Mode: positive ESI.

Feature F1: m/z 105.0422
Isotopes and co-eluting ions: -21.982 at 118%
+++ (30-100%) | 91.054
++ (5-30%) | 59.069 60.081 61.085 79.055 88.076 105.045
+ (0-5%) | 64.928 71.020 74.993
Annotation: Unassigned. RT = 13.2 min CE 30.

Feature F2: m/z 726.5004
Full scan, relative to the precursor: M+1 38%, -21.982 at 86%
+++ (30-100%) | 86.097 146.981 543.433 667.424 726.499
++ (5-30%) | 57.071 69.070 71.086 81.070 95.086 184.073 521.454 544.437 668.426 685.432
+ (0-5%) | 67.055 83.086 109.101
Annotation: Small ions: 95.086 C7H11+, 86.097 C5H12N+, 81.070 C6H9+, 71.086 C5H11+, 69.070 C5H9+. RT = 13.3 min CE 30.

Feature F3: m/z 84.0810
+++ (30-100%) | 56.050 [C3H6N+ (C2H4 lost)] 84.081 [C5H10N+ (precursor)]
++ (5-30%) | 53.003 69.058
Annotation: Tentative composition C5H10N+. The spectrum may be mixed. RT = 13.3 min CE 30.

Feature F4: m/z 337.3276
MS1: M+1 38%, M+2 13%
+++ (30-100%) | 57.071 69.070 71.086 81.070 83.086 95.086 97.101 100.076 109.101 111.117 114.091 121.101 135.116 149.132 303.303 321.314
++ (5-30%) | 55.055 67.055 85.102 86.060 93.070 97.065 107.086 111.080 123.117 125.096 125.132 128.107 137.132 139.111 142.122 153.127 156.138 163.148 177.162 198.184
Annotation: Composition C22H42NO+; not identified further. The selected precursor is its M+1 isotope peak. RT = 13.3 min CE 30.

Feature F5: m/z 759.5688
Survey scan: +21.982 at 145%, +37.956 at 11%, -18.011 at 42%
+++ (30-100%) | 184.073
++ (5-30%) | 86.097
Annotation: A weak lead: PC 34:2, C42H80NO8P, [M+H]+. The selected precursor is its M+1 isotope peak. RT = 13.2 min CE 30.

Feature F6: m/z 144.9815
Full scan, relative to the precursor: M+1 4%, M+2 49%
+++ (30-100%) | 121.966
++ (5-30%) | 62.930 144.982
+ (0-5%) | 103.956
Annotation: Reads as inorganic or metal-containing ion. RT = 13.3 min CE 30.

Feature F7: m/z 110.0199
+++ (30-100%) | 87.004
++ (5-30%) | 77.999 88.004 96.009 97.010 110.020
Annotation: Probably not a sample metabolite as such: magnesium adduct ion, MgC2H4N3O+. A better scan would help confirm this. RT = 13.2 min CE 30.

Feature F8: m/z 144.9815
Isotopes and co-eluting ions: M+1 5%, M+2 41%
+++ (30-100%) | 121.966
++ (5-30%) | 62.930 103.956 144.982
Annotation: Reads as inorganic or metal-containing ion. RT = 13.2 min CE 30.

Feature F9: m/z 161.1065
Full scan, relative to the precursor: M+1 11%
+++ (30-100%) | 161.107 [C10H13N2+ (precursor)]
+ (0-5%) | 91.054 [C7H7+ (C3H6N2 lost)] 117.070 [C9H9+ (CH4N2 lost)] 146.083 [C9H10N2+•]
Annotation: Likely formula C10H12N2 ([M+H]+, ion C10H13N2+). RT = 13.2 min CE 30.

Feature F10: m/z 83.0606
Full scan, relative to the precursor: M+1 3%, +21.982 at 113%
+++ (30-100%) | 83.061 [C4H7N2+ (precursor)]
++ (5-30%) | 56.050 [C3H6N+ (HCN lost)]
+ (0-5%) | 53.003 55.055 66.034 [C4H4N+ (NH3 lost)] 66.055
Annotation: Likely formula C4H6N2 ([M+H]+, ion C4H7N2+). RT = 13.3 min CE 30.
Structure candidates for C4H6N2 [M+H]+, most likely first: Fomepizole, Cc1cn[nH]c1 0.23 | 4-methylimidazole, Cc1cnc[nH]1 0.06 | 1-Methylimidazole, Cn1ccnc1 0.05 | 2-Methylimidazole, Cc1ncc[nH]1 0.04 | none of these 0.62

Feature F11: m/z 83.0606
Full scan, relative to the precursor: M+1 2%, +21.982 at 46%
+++ (30-100%) | 83.061 [C4H7N2+ (precursor)]
++ (5-30%) | 56.050 [C3H6N+ (HCN lost)]
+ (0-5%) | 55.055 66.035 [C4H4N+ (NH3 lost)] 69.058 75.895
Annotation: Likely formula C4H6N2 ([M+H]+, ion C4H7N2+). RT = 13.2 min CE 30.
Structure candidates for C4H6N2 [M+H]+, most likely first: Fomepizole, Cc1cn[nH]c1 0.23 | 4-methylimidazole, Cc1cnc[nH]1 0.06 | 1-Methylimidazole, Cn1ccnc1 0.05 | 2-Methylimidazole, Cc1ncc[nH]1 0.04 | none of these 0.62

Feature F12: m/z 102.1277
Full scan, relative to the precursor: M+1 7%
+++ (30-100%) | 102.128 [C6H16N+ (precursor)]
++ (5-30%) | 58.066 [C3H8N+ (C3H8 lost)] 74.097 [C4H12N+ (C2H4 lost)]
+ (0-5%) | 59.074 60.045 60.081 [C3H10N+ (C3H6 lost)] 72.081 [C4H10N+ (C2H6 lost)] 74.061
Annotation: Likely Triethylamine, CCN(CC)CC (C6H15N, [M+H]+). RT = 13.2 min CE 30.
Structure candidates for C6H15N [M+H]+, most likely first: Triethylamine, CCN(CC)CC 0.76 | none of these 0.24

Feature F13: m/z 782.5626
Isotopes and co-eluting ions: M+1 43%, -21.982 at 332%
+++ (30-100%) | 86.097 [C5H12N+] 146.981 [C2H5NaO4P+] 184.073 782.562 [C42H82NNaO8P+ (precursor)]
++ (5-30%) | 57.070 [C4H9+] 69.070 [C5H9+] 71.086 [C5H11+] 81.070 [C6H9+] 83.086 [C6H11+] 95.086 [C7H11+] 577.516 599.498 600.501 723.489 724.493
Annotation: Likely formula C42H82NO8P ([M+Na]+, ion C42H82NNaO8P+). RT = 13.1 min CE 30.

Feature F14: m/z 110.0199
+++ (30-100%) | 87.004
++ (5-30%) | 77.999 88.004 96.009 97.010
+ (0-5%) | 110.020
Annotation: Probably not a sample metabolite as such: magnesium adduct ion, MgC2H4N3O+. RT = 13.3 min CE 30.

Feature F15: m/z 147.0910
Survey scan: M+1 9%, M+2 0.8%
+++ (30-100%) | 147.091 [C9H11N2+ (precursor)]
+ (0-5%) | 79.055 [C6H7+ (C3H4N2 lost)] 106.065 [C7H8N+ (C2H3N lost)] 123.964 132.068 [C8H8N2+•]
Annotation: Composition C9H11N2+; not identified further. RT = 13.3 min CE 30.

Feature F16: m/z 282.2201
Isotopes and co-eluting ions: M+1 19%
+++ (30-100%) | 282.220 [C20H28N+ (precursor)]
+ (0-5%) | 57.071 [C4H9+] 69.070 [C5H9+] 83.086 [C6H11+] 97.101 [C7H13+] 134.096 [C9H12N+] 242.246
Annotation: Composition C20H28N+; not identified further. A better scan would help confirm this. RT = 13.3 min CE 30.

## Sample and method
Source: Homo sapiens
Genotype: SIRT3 knockdown (shSIRT3)
Strain: RKO
Time: 72 h pyruvate deprivation
Treatment: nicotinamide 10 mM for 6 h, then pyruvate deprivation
Material: colorectal cancer cells
Method: positive mode, HSS T3 reversed phase
Dataset: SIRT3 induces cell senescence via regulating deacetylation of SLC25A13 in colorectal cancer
